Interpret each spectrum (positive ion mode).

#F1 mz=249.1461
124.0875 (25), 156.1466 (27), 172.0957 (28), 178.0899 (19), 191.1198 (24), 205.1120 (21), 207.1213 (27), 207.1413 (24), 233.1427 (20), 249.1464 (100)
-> Tentative composition C10H21N2O5+. This ion alone may not settle the call. RT = 9.9 min

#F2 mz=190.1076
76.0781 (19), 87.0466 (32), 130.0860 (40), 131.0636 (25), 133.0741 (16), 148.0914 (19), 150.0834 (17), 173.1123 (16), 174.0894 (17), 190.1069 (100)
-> Tentative composition C8H16NO4+. RT = 9.9 min

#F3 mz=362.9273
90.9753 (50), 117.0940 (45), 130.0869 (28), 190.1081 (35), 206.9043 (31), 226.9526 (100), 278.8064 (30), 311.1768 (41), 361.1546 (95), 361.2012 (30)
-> Reads as inorganic or metal-containing ion. A better scan would help confirm this. RT = 9.8 min

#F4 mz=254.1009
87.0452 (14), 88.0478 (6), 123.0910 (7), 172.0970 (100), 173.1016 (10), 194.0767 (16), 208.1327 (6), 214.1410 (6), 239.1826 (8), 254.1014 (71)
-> Ion C10H17NNaO5+, likely [M+Na]+ of C10H17NO5; structure open. Class: Carboxylic acids and derivatives. A better scan would help confirm this. RT = 9.9 min.
Chance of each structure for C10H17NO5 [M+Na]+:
  2-[acetyl(2-acetyloxyethyl)amino]ethyl acetate, CC(=O)OCCN(CCOC(C)=O)C(C)=O (0.35)
  other (0.65)
Fragment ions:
  m/z 172.0970 C8H14NO3+ (C2H3NaO2 lost)
  m/z 254.1014 C10H17NNaO5+ precursor

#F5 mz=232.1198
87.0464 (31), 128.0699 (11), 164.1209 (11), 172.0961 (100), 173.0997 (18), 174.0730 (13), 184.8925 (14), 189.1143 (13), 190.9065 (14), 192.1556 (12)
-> Ion formula C10H18NO5+; adduct and structure open. A better scan would help confirm this. RT = 9.7 min

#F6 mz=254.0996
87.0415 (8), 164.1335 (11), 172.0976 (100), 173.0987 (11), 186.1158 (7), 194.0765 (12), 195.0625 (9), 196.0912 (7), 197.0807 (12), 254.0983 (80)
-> Ion C10H17NNaO5+, likely [M+Na]+ of C10H17NO5; structure open. A better scan would help confirm this. RT = 9.9 min.
Chance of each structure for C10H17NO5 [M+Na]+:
  2-[acetyl(2-acetyloxyethyl)amino]ethyl acetate, CC(=O)OCCN(CCOC(C)=O)C(C)=O (0.35)
  other (0.65)
Fragment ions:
  m/z 172.0976 C8H14NO3+ (C2H3NaO2 lost)
  m/z 195.0625 C8H12NaO4+ (C2H5NO lost)
  m/z 197.0807 C10H13O4+ (H4NNaO lost)
  m/z 254.0983 C10H17NNaO5+ precursor

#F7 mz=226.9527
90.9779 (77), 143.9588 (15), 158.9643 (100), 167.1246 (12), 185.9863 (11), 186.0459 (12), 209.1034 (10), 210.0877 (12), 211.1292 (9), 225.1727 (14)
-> Likely salt cluster ion: C3HO4F3Na3+. A better scan would help confirm this. RT = 9.8 min

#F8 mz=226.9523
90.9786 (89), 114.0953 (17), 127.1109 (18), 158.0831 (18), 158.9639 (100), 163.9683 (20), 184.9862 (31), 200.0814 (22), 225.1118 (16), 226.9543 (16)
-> Reads as inorganic or metal-containing ion. A better scan would help confirm this. RT = 9.8 min

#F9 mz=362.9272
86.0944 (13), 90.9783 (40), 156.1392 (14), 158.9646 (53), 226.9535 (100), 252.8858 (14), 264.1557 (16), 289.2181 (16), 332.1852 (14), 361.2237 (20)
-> Reads as inorganic or metal-containing ion. A better scan would help confirm this. RT = 9.9 min

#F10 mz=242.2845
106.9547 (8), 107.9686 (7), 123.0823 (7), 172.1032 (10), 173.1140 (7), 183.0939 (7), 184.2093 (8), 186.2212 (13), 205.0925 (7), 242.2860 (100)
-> Ion formula C16H36N+; adduct and structure open. RT = 9.8 min

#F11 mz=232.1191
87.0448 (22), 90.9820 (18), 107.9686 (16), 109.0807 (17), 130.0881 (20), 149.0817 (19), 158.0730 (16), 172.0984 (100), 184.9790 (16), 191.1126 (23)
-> Tentative composition C10H18NO5+. RT = 9.8 min

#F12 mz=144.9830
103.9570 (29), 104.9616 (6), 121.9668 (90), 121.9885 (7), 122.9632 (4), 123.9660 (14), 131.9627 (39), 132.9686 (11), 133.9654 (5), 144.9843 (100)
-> Reads as inorganic or metal-containing ion. RT = 9.6 min

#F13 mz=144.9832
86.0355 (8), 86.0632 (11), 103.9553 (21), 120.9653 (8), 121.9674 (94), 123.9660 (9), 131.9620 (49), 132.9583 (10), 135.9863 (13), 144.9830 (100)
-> Reads as inorganic or metal-containing ion. RT = 9.6 min

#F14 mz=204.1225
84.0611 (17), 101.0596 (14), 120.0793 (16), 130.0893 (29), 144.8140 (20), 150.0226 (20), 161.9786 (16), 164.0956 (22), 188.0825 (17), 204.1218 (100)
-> Tentative composition C9H18NO4+. A better scan would help confirm this. RT = 9.8 min

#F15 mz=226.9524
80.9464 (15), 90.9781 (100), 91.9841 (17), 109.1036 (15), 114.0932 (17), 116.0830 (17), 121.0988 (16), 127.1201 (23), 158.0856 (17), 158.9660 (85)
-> Likely salt cluster ion: C3HO4F3Na3+. A better scan would help confirm this. RT = 9.8 min

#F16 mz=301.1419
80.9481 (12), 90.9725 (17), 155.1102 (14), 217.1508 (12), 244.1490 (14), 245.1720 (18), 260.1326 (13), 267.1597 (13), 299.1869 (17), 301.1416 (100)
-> Tentative composition C16H22NaO4+. A better scan would help confirm this. Some main peaks are unassigned, so the spectrum may be mixed. RT = 9.7 min

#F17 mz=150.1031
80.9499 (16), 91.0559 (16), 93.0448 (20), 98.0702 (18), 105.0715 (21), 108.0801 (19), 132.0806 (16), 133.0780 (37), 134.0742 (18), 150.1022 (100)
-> Tentative composition C8H12N3+. A better scan would help confirm this. RT = 9.9 min

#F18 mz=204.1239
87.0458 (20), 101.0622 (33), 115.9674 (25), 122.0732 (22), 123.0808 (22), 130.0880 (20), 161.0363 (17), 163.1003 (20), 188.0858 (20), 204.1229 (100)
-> Tentative composition C9H18NO4+. RT = 9.8 min

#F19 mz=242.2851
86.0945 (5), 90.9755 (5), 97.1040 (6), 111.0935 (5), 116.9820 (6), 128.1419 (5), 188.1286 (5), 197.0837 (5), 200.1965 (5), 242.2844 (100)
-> Tentative composition C16H36N+. RT = 9.9 min

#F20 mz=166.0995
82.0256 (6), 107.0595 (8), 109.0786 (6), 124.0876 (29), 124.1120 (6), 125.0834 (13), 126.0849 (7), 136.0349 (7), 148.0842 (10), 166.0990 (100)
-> Neutral losses: C2H2O to 124.0876. No confident formula. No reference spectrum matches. RT = 9.6 min

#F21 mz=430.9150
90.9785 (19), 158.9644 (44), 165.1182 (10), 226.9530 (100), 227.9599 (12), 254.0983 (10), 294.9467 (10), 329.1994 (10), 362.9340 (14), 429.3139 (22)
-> Reads as inorganic or metal-containing ion. A better scan would help confirm this. RT = 9.9 min

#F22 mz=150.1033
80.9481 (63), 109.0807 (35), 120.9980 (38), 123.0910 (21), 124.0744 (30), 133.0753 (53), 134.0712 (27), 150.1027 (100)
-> Tentative composition C8H12N3+. A better scan would help confirm this. RT = 9.9 min

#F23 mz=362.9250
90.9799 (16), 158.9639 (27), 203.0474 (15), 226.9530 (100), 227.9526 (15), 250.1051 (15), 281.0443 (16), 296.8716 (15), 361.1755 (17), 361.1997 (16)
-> Reads as inorganic or metal-containing ion. A better scan would help confirm this. RT = 9.9 min

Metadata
Sample origin: Homo sapiens
Acquired on: maXis
Preparation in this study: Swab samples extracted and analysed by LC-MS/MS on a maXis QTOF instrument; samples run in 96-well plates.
Run details: material: skin of right hand
Study: Amazon skin and environmental samples
Accession: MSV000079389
